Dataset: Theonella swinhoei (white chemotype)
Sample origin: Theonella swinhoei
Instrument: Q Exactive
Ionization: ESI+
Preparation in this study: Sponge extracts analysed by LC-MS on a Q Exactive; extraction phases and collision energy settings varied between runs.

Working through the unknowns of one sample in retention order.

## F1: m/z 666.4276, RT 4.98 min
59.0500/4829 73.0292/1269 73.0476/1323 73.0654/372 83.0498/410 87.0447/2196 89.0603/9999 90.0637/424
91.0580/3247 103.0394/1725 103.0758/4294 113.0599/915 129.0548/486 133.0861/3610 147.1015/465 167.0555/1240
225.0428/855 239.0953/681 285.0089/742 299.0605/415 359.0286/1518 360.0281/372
Likely siloxane background ion. A better scan would help confirm this.

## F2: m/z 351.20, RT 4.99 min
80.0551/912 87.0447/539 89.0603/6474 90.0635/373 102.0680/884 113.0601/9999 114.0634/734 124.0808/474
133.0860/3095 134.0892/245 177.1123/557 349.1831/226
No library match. No formula scored well. By mass alone: 113.0601 C6H9O2+, 89.0603 C4H9O2+, 87.0447 C4H7O2+.

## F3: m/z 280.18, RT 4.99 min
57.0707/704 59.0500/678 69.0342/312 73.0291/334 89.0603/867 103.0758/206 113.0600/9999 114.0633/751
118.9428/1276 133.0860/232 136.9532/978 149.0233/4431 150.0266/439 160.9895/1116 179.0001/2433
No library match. No formula scored well. By mass alone: 89.0603 C4H9O2+, 59.0500 C3H7O+, 57.0707 C4H9+.

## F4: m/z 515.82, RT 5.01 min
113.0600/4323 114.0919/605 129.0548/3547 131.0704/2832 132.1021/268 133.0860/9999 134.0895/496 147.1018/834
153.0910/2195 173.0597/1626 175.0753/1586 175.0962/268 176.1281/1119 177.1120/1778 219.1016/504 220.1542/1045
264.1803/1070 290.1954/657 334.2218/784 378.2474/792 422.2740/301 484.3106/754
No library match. No formula scored well. By mass alone: 114.0919 C6H12NO+, 113.0600 C6H9O2+.

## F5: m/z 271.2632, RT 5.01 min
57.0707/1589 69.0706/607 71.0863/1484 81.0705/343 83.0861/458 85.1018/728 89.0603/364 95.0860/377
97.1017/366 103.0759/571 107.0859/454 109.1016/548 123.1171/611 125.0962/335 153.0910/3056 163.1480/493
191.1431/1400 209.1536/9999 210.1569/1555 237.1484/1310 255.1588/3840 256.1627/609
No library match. No formula scored well. By mass alone: 103.0759 C5H11O2+, 85.1018 C6H13+, 71.0863 C5H11+, 69.0706 C5H9+, 57.0707 C4H9+.

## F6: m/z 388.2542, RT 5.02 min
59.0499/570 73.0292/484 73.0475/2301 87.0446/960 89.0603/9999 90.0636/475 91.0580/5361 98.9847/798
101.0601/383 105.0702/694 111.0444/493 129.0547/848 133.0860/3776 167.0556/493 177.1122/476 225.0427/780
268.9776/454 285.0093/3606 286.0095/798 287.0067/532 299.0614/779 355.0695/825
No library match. No formula scored well. By mass alone: 105.0702 C8H9+, 89.0603 C4H9O2+, 87.0446 C4H7O2+, 59.0499 C3H7O+.

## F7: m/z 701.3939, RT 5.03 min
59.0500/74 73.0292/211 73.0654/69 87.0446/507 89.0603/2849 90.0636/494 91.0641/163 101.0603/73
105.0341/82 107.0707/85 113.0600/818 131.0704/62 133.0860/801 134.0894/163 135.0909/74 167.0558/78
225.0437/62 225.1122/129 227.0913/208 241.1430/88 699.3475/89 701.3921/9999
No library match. No formula scored well. By mass alone: 113.0600 C6H9O2+, 89.0603 C4H9O2+, 87.0446 C4H7O2+, 73.0292 C3H5O2+.

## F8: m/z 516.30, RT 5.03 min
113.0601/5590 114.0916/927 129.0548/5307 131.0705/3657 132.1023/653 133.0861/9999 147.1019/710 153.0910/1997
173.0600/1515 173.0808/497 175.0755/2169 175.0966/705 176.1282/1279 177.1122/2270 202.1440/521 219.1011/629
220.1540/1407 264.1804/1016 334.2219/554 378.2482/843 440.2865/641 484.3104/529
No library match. No formula scored well. By mass alone: 132.1023 C6H14NO2+, 114.0916 C6H12NO+, 113.0601 C6H9O2+.

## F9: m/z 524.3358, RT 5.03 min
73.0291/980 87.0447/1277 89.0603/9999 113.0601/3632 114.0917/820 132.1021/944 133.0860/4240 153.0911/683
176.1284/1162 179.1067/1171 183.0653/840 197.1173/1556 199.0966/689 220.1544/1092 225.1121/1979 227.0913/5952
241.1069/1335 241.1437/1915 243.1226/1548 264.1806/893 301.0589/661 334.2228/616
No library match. No formula scored well. By mass alone: 114.0917 C6H12NO+, 113.0601 C6H9O2+, 89.0603 C4H9O2+, 87.0447 C4H7O2+, 73.0291 C3H5O2+.

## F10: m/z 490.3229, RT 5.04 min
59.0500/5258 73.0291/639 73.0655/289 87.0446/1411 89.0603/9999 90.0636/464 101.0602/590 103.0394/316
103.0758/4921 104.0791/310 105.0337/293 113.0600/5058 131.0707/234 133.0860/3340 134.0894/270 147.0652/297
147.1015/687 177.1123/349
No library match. No formula scored well. By mass alone: 113.0600 C6H9O2+, 103.0758 C5H11O2+, 101.0602 C5H9O2+, 89.0603 C4H9O2+, 87.0446 C4H7O2+, 73.0291 C3H5O2+, 59.0500 C3H7O+.

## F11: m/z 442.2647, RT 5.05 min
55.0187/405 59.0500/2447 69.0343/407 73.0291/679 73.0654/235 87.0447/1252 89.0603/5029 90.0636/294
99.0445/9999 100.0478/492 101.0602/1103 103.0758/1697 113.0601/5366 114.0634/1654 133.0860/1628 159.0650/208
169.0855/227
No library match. No formula scored well. By mass alone: 113.0601 C6H9O2+, 103.0758 C5H11O2+, 101.0602 C5H9O2+, 99.0445 C5H7O2+, 89.0603 C4H9O2+, 87.0447 C4H7O2+, 73.0291 C3H5O2+, 59.0500 C3H7O+.

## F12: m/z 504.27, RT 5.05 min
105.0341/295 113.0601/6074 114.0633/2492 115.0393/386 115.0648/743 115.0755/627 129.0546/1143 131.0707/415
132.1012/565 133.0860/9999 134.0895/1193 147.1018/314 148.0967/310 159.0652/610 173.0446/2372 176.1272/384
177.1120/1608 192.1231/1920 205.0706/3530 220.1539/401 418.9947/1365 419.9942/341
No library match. No formula scored well. By mass alone: 115.0755 C6H11O2+, 113.0601 C6H9O2+.

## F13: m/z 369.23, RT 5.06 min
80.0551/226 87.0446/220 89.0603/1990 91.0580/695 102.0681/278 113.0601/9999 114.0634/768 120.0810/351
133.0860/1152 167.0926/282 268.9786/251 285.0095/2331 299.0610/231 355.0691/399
Likely metal adduct ion.

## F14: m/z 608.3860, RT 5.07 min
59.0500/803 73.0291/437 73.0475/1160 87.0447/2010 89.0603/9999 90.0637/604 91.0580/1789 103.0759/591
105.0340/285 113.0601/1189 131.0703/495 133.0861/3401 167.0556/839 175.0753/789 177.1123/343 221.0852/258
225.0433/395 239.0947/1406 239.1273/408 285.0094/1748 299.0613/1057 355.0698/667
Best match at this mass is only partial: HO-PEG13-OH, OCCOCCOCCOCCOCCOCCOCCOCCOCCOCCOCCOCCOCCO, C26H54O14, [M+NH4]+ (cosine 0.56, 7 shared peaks). No formula scored well. By mass alone: 113.0601 C6H9O2+, 103.0759 C5H11O2+, 89.0603 C4H9O2+, 87.0447 C4H7O2+, 59.0500 C3H7O+.

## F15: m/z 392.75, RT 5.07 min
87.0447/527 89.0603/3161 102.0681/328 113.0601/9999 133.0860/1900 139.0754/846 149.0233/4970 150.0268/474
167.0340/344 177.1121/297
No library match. No formula scored well. By mass alone: 113.0601 C6H9O2+, 89.0603 C4H9O2+, 87.0447 C4H7O2+.

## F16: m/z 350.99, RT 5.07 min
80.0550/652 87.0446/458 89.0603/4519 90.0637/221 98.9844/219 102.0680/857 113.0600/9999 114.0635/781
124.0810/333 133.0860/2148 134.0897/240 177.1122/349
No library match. No formula scored well. By mass alone: 113.0600 C6H9O2+, 89.0603 C4H9O2+.

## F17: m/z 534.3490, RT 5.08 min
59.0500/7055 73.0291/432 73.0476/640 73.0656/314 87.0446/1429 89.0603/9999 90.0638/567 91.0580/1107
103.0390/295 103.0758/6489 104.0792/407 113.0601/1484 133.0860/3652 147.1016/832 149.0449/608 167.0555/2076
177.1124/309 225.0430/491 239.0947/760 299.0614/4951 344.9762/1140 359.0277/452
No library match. No formula scored well. By mass alone: 113.0601 C6H9O2+, 103.0758 C5H11O2+, 89.0603 C4H9O2+, 87.0446 C4H7O2+, 59.0500 C3H7O+.

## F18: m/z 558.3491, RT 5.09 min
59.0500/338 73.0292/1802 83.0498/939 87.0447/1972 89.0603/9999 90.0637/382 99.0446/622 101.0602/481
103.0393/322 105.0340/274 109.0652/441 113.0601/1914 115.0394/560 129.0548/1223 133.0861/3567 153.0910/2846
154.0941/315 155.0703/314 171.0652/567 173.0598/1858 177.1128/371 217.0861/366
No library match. No formula scored well. By mass alone: 115.0394 C5H7O3+, 113.0601 C6H9O2+, 99.0446 C5H7O2+, 89.0603 C4H9O2+, 87.0447 C4H7O2+, 83.0498 C5H7O+, 73.0292 C3H5O2+.

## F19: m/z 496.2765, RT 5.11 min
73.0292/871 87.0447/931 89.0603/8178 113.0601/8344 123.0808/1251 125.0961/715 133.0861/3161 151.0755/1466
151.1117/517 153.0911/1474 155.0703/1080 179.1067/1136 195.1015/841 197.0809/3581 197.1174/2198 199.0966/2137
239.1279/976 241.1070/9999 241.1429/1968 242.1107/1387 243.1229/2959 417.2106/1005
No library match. No formula scored well. By mass alone: 123.0808 C8H11O+, 113.0601 C6H9O2+, 89.0603 C4H9O2+, 87.0447 C4H7O2+, 73.0292 C3H5O2+.

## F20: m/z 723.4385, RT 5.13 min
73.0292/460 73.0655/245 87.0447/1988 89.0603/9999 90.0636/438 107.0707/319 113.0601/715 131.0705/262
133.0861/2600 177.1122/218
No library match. No formula scored well. By mass alone: 113.0601 C6H9O2+, 89.0603 C4H9O2+, 87.0447 C4H7O2+.

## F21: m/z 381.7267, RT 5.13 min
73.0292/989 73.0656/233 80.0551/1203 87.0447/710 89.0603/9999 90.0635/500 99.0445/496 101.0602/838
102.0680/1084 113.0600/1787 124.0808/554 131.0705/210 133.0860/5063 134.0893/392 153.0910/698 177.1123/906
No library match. No formula scored well. By mass alone: 113.0600 C6H9O2+, 101.0602 C5H9O2+, 89.0603 C4H9O2+, 87.0447 C4H7O2+, 73.0292 C3H5O2+.

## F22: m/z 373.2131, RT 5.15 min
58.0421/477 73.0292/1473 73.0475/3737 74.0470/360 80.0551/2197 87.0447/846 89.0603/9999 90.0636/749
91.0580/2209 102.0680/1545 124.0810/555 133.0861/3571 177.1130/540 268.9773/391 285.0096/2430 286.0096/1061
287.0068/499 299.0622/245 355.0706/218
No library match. No formula scored well. By mass alone: 89.0603 C4H9O2+, 87.0447 C4H7O2+, 73.0292 C3H5O2+.
